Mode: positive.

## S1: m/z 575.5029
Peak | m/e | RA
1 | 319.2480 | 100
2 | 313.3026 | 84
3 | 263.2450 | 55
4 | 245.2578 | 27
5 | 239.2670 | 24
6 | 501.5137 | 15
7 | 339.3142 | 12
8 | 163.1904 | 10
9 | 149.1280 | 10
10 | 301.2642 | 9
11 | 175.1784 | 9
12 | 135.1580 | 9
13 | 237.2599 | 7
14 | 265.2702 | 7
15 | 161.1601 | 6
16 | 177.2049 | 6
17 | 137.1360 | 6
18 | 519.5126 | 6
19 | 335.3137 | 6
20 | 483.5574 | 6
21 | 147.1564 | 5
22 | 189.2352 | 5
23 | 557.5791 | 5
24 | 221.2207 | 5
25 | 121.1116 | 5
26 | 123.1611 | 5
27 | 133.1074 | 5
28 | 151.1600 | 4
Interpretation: Ion formula C37H67O4+; adduct and structure open. A better scan would help confirm this. Elutes at 22.4 min.

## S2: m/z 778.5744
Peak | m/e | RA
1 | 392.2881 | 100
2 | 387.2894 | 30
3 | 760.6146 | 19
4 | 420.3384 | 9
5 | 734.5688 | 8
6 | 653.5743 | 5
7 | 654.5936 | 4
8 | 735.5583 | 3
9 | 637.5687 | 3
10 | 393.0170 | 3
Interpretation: Ion formula C45H81NO7P+; adduct and structure open. Much of the strong signal is not assigned to this ion. Elutes at 22.4 min.

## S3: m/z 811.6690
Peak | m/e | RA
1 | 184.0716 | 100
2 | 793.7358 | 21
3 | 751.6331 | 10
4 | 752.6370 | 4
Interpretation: Ion formula C47H92N2O6P+; adduct and structure open. Elutes at 22.4 min.

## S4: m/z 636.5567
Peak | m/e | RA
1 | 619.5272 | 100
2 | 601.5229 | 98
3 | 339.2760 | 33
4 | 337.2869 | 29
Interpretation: Ion formula probably C39H74NO5+. A better scan would help confirm this. Elutes at 22.5 min.

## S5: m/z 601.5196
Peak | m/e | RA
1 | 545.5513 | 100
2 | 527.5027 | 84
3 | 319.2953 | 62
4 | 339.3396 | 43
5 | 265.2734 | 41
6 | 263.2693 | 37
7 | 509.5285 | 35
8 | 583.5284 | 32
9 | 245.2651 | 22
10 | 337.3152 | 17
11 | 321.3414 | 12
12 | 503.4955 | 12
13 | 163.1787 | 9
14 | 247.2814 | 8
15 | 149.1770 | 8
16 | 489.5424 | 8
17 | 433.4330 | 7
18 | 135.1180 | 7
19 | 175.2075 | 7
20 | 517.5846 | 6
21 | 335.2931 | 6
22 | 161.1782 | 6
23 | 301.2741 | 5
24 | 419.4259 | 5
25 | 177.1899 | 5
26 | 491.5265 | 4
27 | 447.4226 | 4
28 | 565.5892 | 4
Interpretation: Ion formula probably C39H69O4+. Elutes at 22.5 min.

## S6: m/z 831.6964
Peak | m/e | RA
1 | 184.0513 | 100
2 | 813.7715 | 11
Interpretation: Probably SM 42:1;O3, C47H95N2O7P, as [M+H]+. A better scan would help confirm this. Confidence 0.73. Elutes at 22.5 min.
Peaks: 184.0513 C12H8O2+•

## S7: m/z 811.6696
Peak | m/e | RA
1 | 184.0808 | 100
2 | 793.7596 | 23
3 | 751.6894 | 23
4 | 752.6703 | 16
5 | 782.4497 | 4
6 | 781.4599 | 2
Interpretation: Ion formula probably C47H92N2O6P+. A better scan would help confirm this. Elutes at 22.6 min.

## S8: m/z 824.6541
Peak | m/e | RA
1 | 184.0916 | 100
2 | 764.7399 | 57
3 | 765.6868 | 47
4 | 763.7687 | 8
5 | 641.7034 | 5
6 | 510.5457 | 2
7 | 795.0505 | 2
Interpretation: Ion formula probably C48H91NO7P+. A better scan would help confirm this. Much of the strong signal is not assigned to this ion. Elutes at 22.6 min.

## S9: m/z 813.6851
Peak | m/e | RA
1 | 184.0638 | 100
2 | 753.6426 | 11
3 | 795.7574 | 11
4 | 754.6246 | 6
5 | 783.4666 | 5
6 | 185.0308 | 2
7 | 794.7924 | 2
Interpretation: Probably SM 42:2;O2, C47H93N2O6P, as [M+H]+. A better scan would help confirm this. Confidence 0.74. Elutes at 22.6 min.
Peaks: 184.0638 C11H8N2O+•

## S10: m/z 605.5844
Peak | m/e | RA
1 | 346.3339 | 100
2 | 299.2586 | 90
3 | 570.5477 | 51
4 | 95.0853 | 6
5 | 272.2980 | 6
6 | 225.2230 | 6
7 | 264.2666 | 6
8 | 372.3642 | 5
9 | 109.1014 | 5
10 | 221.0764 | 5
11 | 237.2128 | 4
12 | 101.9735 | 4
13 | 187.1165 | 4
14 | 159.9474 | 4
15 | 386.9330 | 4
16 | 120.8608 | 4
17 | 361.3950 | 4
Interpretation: Reads as inorganic or metal-containing ion. A better scan would help confirm this. Confidence 0.78. Elutes at 22.7 min.

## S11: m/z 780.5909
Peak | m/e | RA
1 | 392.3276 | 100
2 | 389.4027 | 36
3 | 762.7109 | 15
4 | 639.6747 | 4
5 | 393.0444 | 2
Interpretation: Ion formula probably C45H83NO7P+. Confidence 0.61. Elutes at 22.8 min.
Peaks: 392.3276 C21H47NO3P+

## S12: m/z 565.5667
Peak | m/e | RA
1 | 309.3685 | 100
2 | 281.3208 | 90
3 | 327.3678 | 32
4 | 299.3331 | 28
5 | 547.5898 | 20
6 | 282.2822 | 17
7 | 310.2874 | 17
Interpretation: Ion formula C36H73N2O2+; adduct and structure open. A better scan would help confirm this. Much of the strong signal is not assigned to this ion. Elutes at 22.8 min.

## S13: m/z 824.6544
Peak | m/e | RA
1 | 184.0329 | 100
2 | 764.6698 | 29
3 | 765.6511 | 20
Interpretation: Ion formula probably C48H91NO7P+. A better scan would help confirm this. Elutes at 23.1 min.

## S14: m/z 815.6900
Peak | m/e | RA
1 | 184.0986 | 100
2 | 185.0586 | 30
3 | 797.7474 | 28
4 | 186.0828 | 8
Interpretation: Ion formula probably C47H94N2O6P+. What was isolated is the M+2 isotope of that ion. Elutes at 23.2 min.

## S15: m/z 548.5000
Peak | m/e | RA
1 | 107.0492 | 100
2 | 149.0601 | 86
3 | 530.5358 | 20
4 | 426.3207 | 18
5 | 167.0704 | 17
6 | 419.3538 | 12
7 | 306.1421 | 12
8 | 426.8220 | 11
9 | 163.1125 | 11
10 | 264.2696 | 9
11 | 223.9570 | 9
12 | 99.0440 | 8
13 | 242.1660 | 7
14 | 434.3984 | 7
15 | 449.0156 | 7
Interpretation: [M+NH4]+ of C35H62O3; probably Irganox 1076, CCCCCCCCCCCCCCCCCCOC(=O)CCc1cc(C(C)(C)C)c(O)c(C(C)(C)C)c1 or a near isomer. Likely class: Fatty Acyls. Confidence 0.77. Elutes at 23.4 min.
Ranked candidates for C35H62O3 [M+NH4]+: 38% Irganox 1076, CCCCCCCCCCCCCCCCCCOC(=O)CCc1cc(C(C)(C)C)c(O)c(C(C)(C)C)c1 | 13% docosyl 3-(3-tert-butyl-4-hydroxyphenyl)propanoate, CCCCCCCCCCCCCCCCCCCCCCOC(=O)CCc1ccc(O)c(C(C)(C)C)c1 | 7% hexacosyl 3-(4-hydroxyphenyl)propanoate, CCCCCCCCCCCCCCCCCCCCCCCCCCOC(=O)CCc1ccc(O)cc1 | 4% CCCCCCCCCCCCCCC(CCC)OC(=O)CCc1cc(C(C)(C)C)c(O)c(C(C)(C)C)c1 | 4% CCCCCCCCCCCC(CCCCCC)OC(=O)CCc1cc(C(C)(C)C)c(O)c(C(C)(C)C)c1 | 34% something else
Peaks: 99.0440 C5H7O2+ | 107.0492 C7H7O+ | 149.0601 C9H9O2+ | 163.1125 C11H15O+ | 167.0704 C9H11O3+ | 264.2696 C18H34N+ | 419.3538 C27H47O3+ loss of C8H19N | 434.3984 C28H52NO2+ loss of C7H14O

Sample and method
MS platform: LTQ Velos ETD
Method: LC-MS/MS lipidomics, positive mode
Run type: pooled QC
Data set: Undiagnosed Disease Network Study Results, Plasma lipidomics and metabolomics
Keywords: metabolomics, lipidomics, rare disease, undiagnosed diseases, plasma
